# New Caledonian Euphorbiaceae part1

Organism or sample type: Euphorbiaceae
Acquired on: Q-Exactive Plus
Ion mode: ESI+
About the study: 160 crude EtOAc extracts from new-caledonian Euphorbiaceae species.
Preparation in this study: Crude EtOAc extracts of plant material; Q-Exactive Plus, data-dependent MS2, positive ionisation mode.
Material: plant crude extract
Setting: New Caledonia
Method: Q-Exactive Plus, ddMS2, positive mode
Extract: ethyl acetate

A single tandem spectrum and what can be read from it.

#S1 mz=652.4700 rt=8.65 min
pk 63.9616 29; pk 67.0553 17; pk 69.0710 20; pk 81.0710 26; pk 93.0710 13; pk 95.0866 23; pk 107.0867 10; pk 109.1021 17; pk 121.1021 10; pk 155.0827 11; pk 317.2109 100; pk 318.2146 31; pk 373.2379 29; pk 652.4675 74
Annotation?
Low-mass fragments fit 109.1021 C8H13+.
